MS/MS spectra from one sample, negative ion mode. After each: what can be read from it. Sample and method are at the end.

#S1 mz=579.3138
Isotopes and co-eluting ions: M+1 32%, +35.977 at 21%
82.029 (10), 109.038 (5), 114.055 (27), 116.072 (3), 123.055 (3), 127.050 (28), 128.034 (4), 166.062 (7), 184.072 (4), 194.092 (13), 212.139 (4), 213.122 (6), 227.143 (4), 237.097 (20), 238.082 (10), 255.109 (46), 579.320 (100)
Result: Candidate ion formulas, none certain: C26H47N2O12- 0.12. Low-mass fragments fit 128.034 C5H6NO3-. RT 300 s. Energy setting: 40.

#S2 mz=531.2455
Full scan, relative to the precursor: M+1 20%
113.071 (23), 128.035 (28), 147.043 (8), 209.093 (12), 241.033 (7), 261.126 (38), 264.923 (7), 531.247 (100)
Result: Candidate ion formulas, none certain: C26H35N4O8- 0.08. Low-mass fragments fit 128.035 C5H6NO3-, 113.071 C5H9N2O-. RT 300 s. Energy setting: 40.

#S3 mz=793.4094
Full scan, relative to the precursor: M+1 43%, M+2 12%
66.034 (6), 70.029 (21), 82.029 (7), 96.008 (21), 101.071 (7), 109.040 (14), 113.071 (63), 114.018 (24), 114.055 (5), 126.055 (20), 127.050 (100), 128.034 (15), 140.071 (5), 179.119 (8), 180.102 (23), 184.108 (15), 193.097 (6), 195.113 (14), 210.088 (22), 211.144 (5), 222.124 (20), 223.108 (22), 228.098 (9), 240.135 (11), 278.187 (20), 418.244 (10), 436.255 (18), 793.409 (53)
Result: Low-mass fragments fit 128.034 C5H6NO3-, 114.018 C4H4NO3-, 113.071 C5H9N2O-, 101.071 C4H9N2O-, 96.008 C4H2NO2-, 70.029 C3H4NO-. RT 300 s. Energy setting: 40.
